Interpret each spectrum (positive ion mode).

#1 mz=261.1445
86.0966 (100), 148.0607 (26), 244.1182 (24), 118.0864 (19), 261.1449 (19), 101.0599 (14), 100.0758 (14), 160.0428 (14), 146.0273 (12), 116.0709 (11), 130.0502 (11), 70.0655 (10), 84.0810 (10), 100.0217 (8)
Tentatively Leu-Glu, CC(C)CC(N)C(=O)NC(CCC(=O)O)C(=O)O or a related isomer (C11H20N2O5, [M+H]+). Likely class: Carboxylic acids and derivatives. Confidence 0.54. Retention 24 s.
Fragment ions: 261.1449: precursor | 244.1182: C11H18NO5+ loss of NH3 | 148.0607: C5H10NO4+ | 130.0502: C5H8NO3+ | 118.0864: C5H12NO2+ | 116.0709: C5H10NO2+ | 101.0599: C5H9O2+ | 100.0758: C5H10NO+ | 86.0966: C5H12N+ | 84.0810: C5H10N+ | 70.0655: C4H8N+

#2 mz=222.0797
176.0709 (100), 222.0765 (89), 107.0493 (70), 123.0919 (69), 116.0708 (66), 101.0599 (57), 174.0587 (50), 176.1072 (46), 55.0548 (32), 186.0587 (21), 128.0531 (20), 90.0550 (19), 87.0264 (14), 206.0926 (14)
Losses from the precursor: 2 H2O to 186.0587. Low-mass fragments fit 116.0708 C5H10NO2+, 101.0599 C5H9O2+, 90.0550 C3H8NO2+, 55.0548 C4H7+. Retention 27 s.

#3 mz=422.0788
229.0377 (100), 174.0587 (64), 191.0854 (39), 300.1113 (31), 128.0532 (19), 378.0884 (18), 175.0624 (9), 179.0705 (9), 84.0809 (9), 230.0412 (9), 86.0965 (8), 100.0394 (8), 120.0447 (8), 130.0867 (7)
Losses from the precursor: CO2 to 378.0884. Low-mass fragments fit 130.0867 C6H12NO2+, 100.0394 C4H6NO2+, 86.0965 C5H12N+, 84.0809 C5H10N+. Formula candidates: C15H21ClN3O7S+, score 0.32. Retention 29 s.

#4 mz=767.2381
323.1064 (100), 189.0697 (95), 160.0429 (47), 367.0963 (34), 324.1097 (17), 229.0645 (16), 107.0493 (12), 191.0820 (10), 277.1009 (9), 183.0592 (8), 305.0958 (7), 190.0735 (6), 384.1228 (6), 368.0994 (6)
Best ion formula, uncertain: C32H43N6O12S2+. Likely class: Carboxylic acids and derivatives. Confidence 0.90. Retention 29 s.
Possible structures for C16H21N3O6S [2M+H]+ (probability): 0.30 amoxicilloic acid, CC1(C)SC(C(NC(=O)C(N)c2ccc(O)cc2)C(=O)O)NC1C(=O)O | 0.06 CC(C)(S)C(N=CC(NC(=O)C(N)c1ccc(O)cc1)C(=O)O)C(=O)O | 0.64 something else
Fragment ions: 191.0820: C10H11N2O2+ | 183.0592: C8H11N2OS+ | 160.0429: C6H10NO2S+ | 107.0493: C7H7O+

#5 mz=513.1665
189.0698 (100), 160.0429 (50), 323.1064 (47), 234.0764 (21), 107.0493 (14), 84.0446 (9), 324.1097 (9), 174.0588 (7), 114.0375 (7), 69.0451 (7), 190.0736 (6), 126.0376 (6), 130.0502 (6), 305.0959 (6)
Low-mass fragments fit 130.0502 C5H8NO3+, 107.0493 C7H7O+, 84.0446 C4H6NO+, 69.0451 C3H5N2+. Retention 30 s.

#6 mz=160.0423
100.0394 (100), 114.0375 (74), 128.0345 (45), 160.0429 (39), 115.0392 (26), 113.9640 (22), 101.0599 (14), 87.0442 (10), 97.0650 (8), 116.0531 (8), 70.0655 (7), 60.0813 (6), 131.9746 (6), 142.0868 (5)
Best ion formula, uncertain: C6H10NO2S+. Confidence 0.60. Retention 30 s.
Fragment ions: 160.0429: precursor | 116.0531: C5H10NS+ loss of CO2 | 114.0375: C5H8NS+ loss of CH2O2 | 101.0599: C5H9O2+ loss of CHNS | 100.0394: C4H6NO2+ loss of C2H4S | 97.0650: C6H9O+ loss of HNOS | 87.0442: C4H7O2+ loss of C2H3NS | 70.0655: C4H8N+ loss of C2H2O2S | 60.0813: C3H10N+ loss of C3O2S

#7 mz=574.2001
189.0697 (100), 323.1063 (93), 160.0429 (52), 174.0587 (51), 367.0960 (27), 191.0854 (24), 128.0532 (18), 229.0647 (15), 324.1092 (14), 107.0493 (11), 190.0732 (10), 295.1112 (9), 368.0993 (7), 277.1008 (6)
Low-mass fragments fit 107.0493 C7H7O+. Retention 31 s.

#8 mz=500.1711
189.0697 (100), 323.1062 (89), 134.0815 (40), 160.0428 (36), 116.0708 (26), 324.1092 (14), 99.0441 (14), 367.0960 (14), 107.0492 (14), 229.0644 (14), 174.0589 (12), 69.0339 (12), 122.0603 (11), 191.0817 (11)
Low-mass fragments fit 134.0815 C5H12NO3+, 122.0603 C7H8NO+, 116.0708 C5H10NO2+, 107.0492 C7H7O+, 99.0441 C5H7O2+, 69.0339 C4H5O+. Formula candidates: C21H30N3O9S+, score 0.08. Retention 34 s.

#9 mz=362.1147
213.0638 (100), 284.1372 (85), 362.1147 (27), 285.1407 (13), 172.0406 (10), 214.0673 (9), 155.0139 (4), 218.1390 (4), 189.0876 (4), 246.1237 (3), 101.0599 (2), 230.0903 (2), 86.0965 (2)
Tentatively CC1(C)SC(CNC(=O)C(N)c2ccc(O)cc2)NC1C(=O)O (C15H21N3O4S, [M+Na]+). Confidence 0.56. Retention 38 s.
Possible structures for C15H21N3O4S [M+Na]+ (probability): 0.56 CC1(C)SC(CNC(=O)C(N)c2ccc(O)cc2)NC1C(=O)O | 0.44 something else
Fragment ions: 362.1147: precursor | 284.1372: C14H19N3NaO2+ loss of CH2O2S | 213.0638: C10H10N2NaO2+

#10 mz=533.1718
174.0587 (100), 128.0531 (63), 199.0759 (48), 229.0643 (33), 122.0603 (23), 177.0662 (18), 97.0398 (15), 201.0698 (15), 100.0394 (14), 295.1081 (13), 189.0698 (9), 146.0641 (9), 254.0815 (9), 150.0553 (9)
Low-mass fragments fit 122.0603 C7H8NO+, 100.0394 C4H6NO2+, 97.0398 C4H5N2O+. Retention 39 s.

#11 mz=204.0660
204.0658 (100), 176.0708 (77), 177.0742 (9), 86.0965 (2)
Best ion formula, uncertain: C11H10NO3+. Confidence 0.68. Retention 45 s.
Fragment ions: 204.0658: precursor | 176.0708: C10H10NO2+ loss of CO

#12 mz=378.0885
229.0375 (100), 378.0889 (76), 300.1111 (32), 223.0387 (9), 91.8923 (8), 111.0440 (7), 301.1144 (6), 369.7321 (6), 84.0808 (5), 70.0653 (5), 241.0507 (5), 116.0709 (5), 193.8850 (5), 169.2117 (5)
Tentatively CC1(C)SC(CNC(=O)C(N)c2ccc(O)cc2)NC1C(=O)O (C15H21N3O4S, [M+K]+). Likely class: Carboxylic acids and derivatives. Another ion of the same compound would help confirm this. Confidence 0.64. Retention 50 s.
Fragment ions: 378.0889: precursor | 300.1111: C14H19KN3O2+ loss of CH2O2S | 229.0375: C10H10KN2O2+ | 116.0709: C5H10NO2+ | 111.0440: C6H7O2+ | 84.0808: C5H10N+ | 70.0653: C4H8N+

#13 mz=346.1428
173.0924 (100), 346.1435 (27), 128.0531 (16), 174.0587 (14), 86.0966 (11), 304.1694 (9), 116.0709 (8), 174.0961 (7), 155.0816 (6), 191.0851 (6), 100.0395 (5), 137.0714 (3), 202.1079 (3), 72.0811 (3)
Low-mass fragments fit 173.0924 C7H13N2O3+, 155.0816 C7H11N2O2+, 116.0709 C5H10NO2+, 100.0395 C4H6NO2+, 86.0966 C5H12N+. Formula candidates: C14H24N3O5S+, score 0.15. Retention 50 s.

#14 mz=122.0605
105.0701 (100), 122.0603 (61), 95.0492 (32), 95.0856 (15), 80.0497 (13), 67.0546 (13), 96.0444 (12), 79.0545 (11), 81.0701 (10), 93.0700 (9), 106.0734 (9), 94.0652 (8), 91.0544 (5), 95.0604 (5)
Best ion formula, uncertain: C7H8NO+. Retention 50 s.

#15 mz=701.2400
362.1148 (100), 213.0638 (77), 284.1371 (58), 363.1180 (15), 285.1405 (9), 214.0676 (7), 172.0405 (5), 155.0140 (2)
Best ion formula, uncertain: C30H42N6NaO8S2+. Another ion of the same compound would help confirm this. Confidence 0.88. Retention 51 s.
Fragment ions: 284.1371: C14H19N3NaO2+ | 213.0638: C10H10N2NaO2+

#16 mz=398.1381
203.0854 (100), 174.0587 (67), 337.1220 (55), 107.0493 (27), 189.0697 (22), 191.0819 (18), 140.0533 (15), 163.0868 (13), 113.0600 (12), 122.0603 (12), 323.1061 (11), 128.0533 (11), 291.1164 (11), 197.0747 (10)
Likely formula C17H23N3O6S ([M+H]+, ion C17H24N3O6S+). Confidence 0.77. Retention 53 s.
Fragment ions: 337.1220: C16H21N2O4S+ loss of CH3NO2 | 323.1061: C15H19N2O4S+ loss of C2H5NO2 | 291.1164: C15H19N2O2S+ | 197.0747: C9H13N2OS+ | 191.0819: C10H11N2O2+ | 174.0587: C7H12NO2S+ | 163.0868: C9H11N2O+ | 140.0533: C7H10NS+ | 128.0533: C6H10NS+ | 122.0603: C7H8NO+ | 113.0600: C6H9O2+ | 107.0493: C7H7O+

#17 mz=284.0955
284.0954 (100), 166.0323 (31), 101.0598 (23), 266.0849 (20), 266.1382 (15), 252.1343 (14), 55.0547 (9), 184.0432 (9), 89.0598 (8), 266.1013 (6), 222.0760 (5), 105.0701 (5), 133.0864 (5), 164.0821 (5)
Best ion formula, uncertain: C13H18NO4S+. Confidence 0.58. Retention 58 s.
Fragment ions: 284.0954: precursor | 266.0849: C13H16NO3S+ loss of H2O | 222.0760: C11H12NO4+ loss of C2H6S | 184.0432: C8H10NO2S+ | 166.0323: C8H8NOS+ | 133.0864: C6H13O3+ | 105.0701: C8H9+ | 101.0598: C5H9O2+ | 89.0598: C4H9O2+ | 55.0547: C4H7+

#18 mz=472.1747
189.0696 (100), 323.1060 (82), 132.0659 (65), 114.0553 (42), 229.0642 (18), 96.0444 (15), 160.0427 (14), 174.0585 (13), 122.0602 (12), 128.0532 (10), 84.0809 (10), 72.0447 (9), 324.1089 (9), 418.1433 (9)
Low-mass fragments fit 132.0659 C5H10NO3+, 122.0602 C7H8NO+, 114.0553 C5H8NO2+, 96.0444 C5H6NO+, 84.0809 C5H10N+, 72.0447 C3H6NO+. Formula candidates: C20H30N3O8S+, score 0.37. Retention 64 s.

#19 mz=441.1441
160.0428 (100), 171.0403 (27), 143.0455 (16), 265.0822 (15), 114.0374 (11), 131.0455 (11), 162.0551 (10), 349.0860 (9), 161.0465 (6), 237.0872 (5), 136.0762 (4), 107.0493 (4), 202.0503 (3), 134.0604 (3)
Best ion formula, uncertain: C18H25N4O7S+. Confidence 0.89. Retention 65 s.
Possible structures (probability): 0.06 CC1(C)SC(C(NC(=O)C(N)c2ccc(O)cc2)C(=O)NCC(=O)O)NC1C(=O)O as [M+H]+ (in silico) | 0.05 CC1(C)SC2C(NC(=O)C(NCC(=O)O)c3ccc(O)cc3)C(=O)N2C1C(=O)O as [M+NH4]+ (in silico) | 0.03 CC1(C)SC2C(NC(=O)C(NC(=O)CO)c3ccc(O)cc3)C(=O)N2C1C(=O)O as [M+NH4]+ (in silico) | 0.86 something else
Fragment ions: 349.0860: C16H17N2O5S+ loss of C2H8N2O2 | 265.0822: C12H13N2O5+ | 237.0872: C11H13N2O4+ | 171.0403: C6H7N2O4+ | 162.0551: C9H8NO2+ | 160.0428: C6H10NO2S+ | 143.0455: C5H7N2O3+ | 136.0762: C8H10NO+ | 131.0455: C4H7N2O3+ | 114.0374: C5H8NS+

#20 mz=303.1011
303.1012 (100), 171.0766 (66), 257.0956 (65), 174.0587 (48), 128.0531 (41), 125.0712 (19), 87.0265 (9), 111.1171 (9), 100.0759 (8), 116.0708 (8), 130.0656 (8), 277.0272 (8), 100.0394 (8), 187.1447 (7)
Best ion formula, uncertain: C12H19N2O5S+. Confidence 0.85. Retention 67 s.
Fragment ions: 303.1012: precursor | 257.0956: C11H17N2O3S+ loss of CH2O2 | 187.1447: C9H19N2O2+ | 174.0587: C7H12NO2S+ | 171.0766: C7H11N2O3+ | 130.0656: C9H8N+ | 128.0531: C6H10NS+ | 125.0712: C6H9N2O+ | 116.0708: C5H10NO2+ | 111.1171: C8H15+ | 100.0759: C5H10NO+ | 100.0394: C4H6NO2+ | 87.0265: C4H7S+

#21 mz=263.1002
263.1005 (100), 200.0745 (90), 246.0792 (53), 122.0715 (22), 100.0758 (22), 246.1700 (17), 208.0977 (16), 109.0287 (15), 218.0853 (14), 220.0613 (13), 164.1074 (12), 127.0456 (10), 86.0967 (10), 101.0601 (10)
Ion formula C11H16N2NaO4+; adduct and structure open. Another ion of the same compound would help confirm this. Retention 71 s.

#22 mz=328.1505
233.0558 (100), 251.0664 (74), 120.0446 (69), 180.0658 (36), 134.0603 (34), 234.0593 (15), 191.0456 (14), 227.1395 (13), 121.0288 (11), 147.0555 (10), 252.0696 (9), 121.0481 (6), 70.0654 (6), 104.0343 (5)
Best ion formula, uncertain: C14H22N3O6+. Confidence 0.63. Retention 72 s.
Possible structures for C14H21N3O6 [M+H]+ (probability): 0.29 Nc1cc(C(=O)NCC(O)CO)cc(C(=O)NCC(O)CO)c1 | 0.71 something else
Fragment ions: 251.0664: C11H11N2O5+ loss of C3H11NO | 233.0558: C11H9N2O4+ loss of C3H13NO2 | 227.1395: C11H19N2O3+ | 180.0658: C9H10NO3+ | 147.0555: C8H7N2O+ | 134.0603: C8H8NO+ | 121.0288: C7H5O2+ | 120.0446: C7H6NO+ | 104.0343: C3H6NO3+ | 70.0654: C4H8N+

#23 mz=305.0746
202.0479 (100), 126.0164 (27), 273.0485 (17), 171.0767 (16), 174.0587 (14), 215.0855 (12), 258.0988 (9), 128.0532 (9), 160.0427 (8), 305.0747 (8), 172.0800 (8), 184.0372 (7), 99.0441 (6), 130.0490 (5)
Losses from the precursor: CH4O to 273.0485. Low-mass fragments fit 171.0767 C7H11N2O3+, 99.0441 C5H7O2+. Retention 73 s.

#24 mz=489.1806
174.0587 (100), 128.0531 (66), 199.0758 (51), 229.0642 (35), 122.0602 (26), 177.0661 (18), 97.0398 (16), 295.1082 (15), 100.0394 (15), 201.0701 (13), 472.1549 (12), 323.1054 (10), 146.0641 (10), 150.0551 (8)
Losses from the precursor: NH3 to 472.1549. Formula candidates: C23H29N4O6S+, score 0.67. Top candidate: [M+H]+ of C23H28N4O6S. Assuming C23H29N4O6S+: fragments: 472.1549 C23H26N3O6S+, 323.1054 C15H19N2O4S+, 177.0661 C9H9N2O2+, 174.0587 C7H12NO2S+, 150.0551 C8H8NO2+, 146.0641 C6H12NOS+, 128.0531 C6H10NS+, 122.0602 C7H8NO+, 100.0394 C4H6NO2+, 97.0398 C4H5N2O+. Retention 77 s.

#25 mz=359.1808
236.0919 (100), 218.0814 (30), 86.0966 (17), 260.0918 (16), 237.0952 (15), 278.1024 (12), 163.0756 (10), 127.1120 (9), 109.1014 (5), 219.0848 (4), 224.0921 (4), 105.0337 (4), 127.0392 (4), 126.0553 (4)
Low-mass fragments fit 127.1120 C8H15O+, 109.1014 C8H13+, 86.0966 C5H12N+. Often a marker: 86.0966 (leucine or isoleucine immonium); isomers are possible. Retention 89 s.

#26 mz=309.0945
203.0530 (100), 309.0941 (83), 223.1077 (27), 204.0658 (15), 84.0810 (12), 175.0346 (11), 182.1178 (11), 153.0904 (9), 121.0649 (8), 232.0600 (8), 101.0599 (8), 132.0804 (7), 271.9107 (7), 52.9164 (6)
Low-mass fragments fit 132.0804 C9H10N+, 121.0649 C8H9O+, 101.0599 C5H9O2+, 84.0810 C5H10N+. Retention 91 s.

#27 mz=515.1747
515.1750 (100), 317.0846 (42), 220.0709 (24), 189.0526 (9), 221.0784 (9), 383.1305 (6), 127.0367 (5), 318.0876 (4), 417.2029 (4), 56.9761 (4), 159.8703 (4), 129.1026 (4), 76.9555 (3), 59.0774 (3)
Likely formula C21H32O13 ([M+Na]+, ion C21H32NaO13+). Confidence 0.80. Retention 91 s.
Fragment ions: 515.1750: precursor | 383.1305: C16H24NaO9+ | 317.0846: C11H18NaO9+ | 221.0784: C10H14NaO4+ | 220.0709: C10H13NaO4+• | 189.0526: C9H10NaO3+ | 127.0367: C4H8NaO3+

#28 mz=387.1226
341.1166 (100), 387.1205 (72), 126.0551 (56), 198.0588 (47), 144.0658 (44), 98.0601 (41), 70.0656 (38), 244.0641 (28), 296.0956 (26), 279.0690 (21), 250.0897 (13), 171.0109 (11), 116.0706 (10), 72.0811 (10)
Likely formula C16H22N2O7S ([M+H]+, ion C16H23N2O7S+). Likely class: Carboxylic acids and derivatives. Confidence 0.80. Retention 95 s.
Fragment ions: 387.1205: precursor | 341.1166: C15H21N2O5S+ loss of CH2O2 | 296.0956: C14H18NO4S+ loss of C2H5NO3 | 279.0690: C14H15O4S+ | 250.0897: C13H16NO2S+ | 244.0641: C10H14NO4S+ | 198.0588: C9H12NO2S+ | 171.0109: C7H7O3S+ | 144.0658: C6H10NO3+ | 126.0551: C6H8NO2+ | 116.0706: C5H10NO2+ | 98.0601: C5H8NO+ | 72.0811: C4H10N+ | 70.0656: C4H8N+

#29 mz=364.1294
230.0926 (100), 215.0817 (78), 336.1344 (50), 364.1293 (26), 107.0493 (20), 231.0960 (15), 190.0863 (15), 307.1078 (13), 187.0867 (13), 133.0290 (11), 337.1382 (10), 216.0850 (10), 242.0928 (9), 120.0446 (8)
Likely formula C20H17N3O4 ([M+H]+, ion C20H18N3O4+). Confidence 0.72. Retention 96 s.
Possible structures for C20H17N3O4 [M+H]+ (probability): 0.11 COc1ccc2nc(OC)c(-c3noc(COc4ccccc4)n3)cc2c1 | 0.89 something else
Fragment ions: 364.1293: precursor | 336.1344: C19H18N3O3+ loss of CO | 307.1078: C18H15N2O3+ loss of C2H3NO | 242.0928: C13H12N3O2+ | 230.0926: C12H12N3O2+ | 215.0817: C12H11N2O2+ | 190.0863: C11H12NO2+ | 187.0867: C11H11N2O+ | 133.0290: C8H5O2+ | 120.0446: C7H6NO+ | 107.0493: C7H7O+

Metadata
Organism: Homo sapiens
Instrument: Q Exactive
Study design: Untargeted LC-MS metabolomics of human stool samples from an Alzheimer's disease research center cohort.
Material: stool
Title: U19 Stanford ADRC Samples
Tags: metabolomics, stool samples
